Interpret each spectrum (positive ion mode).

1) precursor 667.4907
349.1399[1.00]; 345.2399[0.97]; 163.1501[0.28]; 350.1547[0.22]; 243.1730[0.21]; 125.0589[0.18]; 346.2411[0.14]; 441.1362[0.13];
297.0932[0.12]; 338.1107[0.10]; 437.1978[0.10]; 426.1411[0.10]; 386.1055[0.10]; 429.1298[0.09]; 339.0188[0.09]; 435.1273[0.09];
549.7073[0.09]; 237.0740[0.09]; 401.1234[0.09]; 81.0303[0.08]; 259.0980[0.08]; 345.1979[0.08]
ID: Best ion formula, uncertain: C40H68NaO6+. Eluted at 6.1 min.
Fragment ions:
- 81.0303 = C3H6NaO+
- 125.0589 = C7H9O2+
- 237.0740 = C10H14NaO5+
- 345.2399 = C20H34NaO3+

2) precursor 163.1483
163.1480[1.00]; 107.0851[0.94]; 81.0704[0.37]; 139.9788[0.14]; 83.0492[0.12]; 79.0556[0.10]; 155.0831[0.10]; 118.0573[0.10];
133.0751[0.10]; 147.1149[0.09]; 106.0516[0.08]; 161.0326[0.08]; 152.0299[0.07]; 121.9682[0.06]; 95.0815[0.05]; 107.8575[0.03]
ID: The ion is C12H19+. This scan alone may not settle the call. Eluted at 6.1 min.
Fragment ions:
- 81.0704 = C6H9+
- 107.0851 = C8H11+
- 163.1480 = C12H19+ (precursor)

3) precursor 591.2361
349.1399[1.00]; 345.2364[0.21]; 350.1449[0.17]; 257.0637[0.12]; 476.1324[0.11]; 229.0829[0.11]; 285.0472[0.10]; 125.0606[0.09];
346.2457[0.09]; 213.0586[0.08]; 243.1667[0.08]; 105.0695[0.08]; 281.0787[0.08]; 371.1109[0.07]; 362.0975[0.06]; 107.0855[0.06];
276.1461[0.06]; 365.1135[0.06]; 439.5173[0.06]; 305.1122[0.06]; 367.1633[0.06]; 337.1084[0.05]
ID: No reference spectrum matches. Formula: undetermined. By mass alone: 107.0855 C8H11+, 105.0695 C8H9+. Eluted at 6.2 min.

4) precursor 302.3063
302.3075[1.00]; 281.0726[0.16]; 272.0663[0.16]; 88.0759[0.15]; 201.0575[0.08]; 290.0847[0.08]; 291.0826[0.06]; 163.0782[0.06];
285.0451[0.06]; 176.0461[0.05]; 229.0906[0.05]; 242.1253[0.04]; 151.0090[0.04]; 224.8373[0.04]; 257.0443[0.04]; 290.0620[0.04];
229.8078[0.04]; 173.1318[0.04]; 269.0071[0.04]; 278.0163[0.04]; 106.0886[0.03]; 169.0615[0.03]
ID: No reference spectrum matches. Formula: undetermined. By mass alone: 88.0759 C4H10NO+. Eluted at 6.2 min.

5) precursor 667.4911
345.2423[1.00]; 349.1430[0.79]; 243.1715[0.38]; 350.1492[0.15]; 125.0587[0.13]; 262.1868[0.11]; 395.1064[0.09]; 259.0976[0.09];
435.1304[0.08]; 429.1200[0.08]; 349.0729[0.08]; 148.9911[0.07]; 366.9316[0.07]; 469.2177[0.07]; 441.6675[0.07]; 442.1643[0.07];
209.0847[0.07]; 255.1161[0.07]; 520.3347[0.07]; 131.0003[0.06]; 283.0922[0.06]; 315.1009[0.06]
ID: Best ion formula, uncertain: C40H68NaO6+. This scan alone may not settle the call. Eluted at 6.2 min.
Fragment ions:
- 125.0587 = C7H9O2+
- 243.1715 = C15H24NaO+
- 255.1161 = C20H15+
- 259.0976 = C15H15O4+
- 345.2423 = C22H33O3+

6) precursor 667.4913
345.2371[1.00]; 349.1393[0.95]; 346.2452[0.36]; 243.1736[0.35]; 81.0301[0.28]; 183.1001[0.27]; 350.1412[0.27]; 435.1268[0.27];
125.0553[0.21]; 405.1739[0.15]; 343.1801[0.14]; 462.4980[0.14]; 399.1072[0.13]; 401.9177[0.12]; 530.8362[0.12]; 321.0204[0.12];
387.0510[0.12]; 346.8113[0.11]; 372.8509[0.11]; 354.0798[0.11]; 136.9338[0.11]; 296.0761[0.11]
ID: Best ion formula, uncertain: C40H68NaO6+. This scan alone may not settle the call. Eluted at 6.2 min.

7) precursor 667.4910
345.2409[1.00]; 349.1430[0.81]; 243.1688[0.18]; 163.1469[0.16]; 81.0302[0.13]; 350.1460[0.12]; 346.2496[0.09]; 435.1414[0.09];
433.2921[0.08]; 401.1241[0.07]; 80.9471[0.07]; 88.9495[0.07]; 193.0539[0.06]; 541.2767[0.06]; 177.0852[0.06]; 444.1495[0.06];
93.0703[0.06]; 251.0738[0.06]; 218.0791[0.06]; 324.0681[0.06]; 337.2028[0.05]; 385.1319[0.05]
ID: Best ion formula, uncertain: C40H68NaO6+. This scan alone may not settle the call. Eluted at 6.2 min.

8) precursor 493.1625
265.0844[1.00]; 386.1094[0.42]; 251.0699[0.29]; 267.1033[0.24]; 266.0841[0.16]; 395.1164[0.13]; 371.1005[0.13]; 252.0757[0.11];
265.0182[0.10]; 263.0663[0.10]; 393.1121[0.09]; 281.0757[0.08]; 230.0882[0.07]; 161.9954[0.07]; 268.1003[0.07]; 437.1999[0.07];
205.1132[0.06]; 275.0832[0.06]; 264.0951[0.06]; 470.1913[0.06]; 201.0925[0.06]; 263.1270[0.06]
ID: Likely formula C29H26O6 ([M+Na]+, ion C29H26NaO6+). This scan alone may not settle the call. Eluted at 6.3 min.
Fragment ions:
- 251.0699 = C16H11O3+
- 263.0663 = C15H12NaO3+
- 263.1270 = C15H19O4+
- 393.1121 = C26H17O4+

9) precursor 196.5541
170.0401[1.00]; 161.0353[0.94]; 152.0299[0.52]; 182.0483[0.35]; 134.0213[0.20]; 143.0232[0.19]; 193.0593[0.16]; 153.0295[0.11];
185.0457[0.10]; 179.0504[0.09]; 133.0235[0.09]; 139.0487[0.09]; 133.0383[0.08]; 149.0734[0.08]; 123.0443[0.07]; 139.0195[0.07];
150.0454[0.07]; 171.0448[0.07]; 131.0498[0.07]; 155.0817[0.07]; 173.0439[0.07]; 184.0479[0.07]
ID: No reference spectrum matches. Formula: undetermined. Eluted at 6.3 min.

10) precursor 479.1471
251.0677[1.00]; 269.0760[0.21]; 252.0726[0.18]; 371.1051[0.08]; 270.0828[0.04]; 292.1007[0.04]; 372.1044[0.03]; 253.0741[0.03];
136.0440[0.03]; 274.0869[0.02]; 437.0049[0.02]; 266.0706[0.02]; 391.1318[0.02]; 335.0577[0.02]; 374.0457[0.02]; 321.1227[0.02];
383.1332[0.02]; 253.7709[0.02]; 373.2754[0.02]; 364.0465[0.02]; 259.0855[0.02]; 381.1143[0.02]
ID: Best ion formula, uncertain: C28H24NaO6+. This scan alone may not settle the call. Eluted at 6.3 min.
Fragment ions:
- 251.0677 = C14H12NaO3+

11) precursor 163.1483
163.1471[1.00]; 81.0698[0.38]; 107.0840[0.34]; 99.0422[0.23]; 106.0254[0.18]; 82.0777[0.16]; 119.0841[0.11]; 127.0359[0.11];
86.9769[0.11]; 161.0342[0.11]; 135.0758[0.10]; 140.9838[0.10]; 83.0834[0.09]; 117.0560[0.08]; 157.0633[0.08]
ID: Best ion formula, uncertain: C12H19+. This scan alone may not settle the call. Eluted at 6.3 min.

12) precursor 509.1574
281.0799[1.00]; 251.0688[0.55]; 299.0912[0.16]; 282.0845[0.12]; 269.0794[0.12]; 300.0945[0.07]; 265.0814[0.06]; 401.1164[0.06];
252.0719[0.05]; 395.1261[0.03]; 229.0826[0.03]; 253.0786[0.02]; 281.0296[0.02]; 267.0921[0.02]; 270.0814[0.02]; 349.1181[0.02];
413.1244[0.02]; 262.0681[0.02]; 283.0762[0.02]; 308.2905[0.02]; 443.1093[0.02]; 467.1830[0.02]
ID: Likely formula C29H26O7 ([M+Na]+, ion C29H26NaO7+). This scan alone may not settle the call. Eluted at 6.4 min.
Fragment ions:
- 281.0799 = C17H13O4+
- 299.0912 = C17H15O5+

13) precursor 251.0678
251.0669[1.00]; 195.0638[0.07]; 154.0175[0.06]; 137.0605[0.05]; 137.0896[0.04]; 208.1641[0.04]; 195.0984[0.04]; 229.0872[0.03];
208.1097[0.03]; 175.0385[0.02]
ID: The ion is C14H12NaO3+. Another ion of the same compound would help confirm this. Eluted at 6.4 min.

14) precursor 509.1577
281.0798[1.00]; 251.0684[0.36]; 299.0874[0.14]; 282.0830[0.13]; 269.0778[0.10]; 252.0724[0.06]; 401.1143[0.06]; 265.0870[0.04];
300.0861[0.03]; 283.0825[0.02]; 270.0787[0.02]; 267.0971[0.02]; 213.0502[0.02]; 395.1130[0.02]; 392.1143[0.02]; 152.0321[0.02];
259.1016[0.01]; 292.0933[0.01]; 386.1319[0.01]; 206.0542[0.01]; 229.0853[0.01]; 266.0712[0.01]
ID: Likely formula C29H26O7 ([M+Na]+, ion C29H26NaO7+). This scan alone may not settle the call. Eluted at 6.4 min.
Fragment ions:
- 251.0684 = C14H12NaO3+
- 269.0778 = C14H14NaO4+
- 299.0874 = C15H16NaO5+
- 401.1143 = C26H18NaO3+

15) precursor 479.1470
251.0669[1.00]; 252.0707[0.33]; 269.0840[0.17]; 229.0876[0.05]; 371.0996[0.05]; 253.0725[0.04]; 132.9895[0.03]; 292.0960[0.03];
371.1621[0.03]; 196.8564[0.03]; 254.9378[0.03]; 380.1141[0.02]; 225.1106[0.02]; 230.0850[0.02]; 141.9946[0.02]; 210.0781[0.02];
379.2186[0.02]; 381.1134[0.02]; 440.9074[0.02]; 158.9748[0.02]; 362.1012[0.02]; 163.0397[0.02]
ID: Best ion formula, uncertain: C28H24NaO6+. This scan alone may not settle the call. Eluted at 6.4 min.
Fragment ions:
- 251.0669 = C14H12NaO3+

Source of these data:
MS platform: maXis 4G
Study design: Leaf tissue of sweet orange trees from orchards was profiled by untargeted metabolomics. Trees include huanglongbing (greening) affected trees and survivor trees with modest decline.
This injection: run type: blank; method: maXis 4G LC-MS
Title: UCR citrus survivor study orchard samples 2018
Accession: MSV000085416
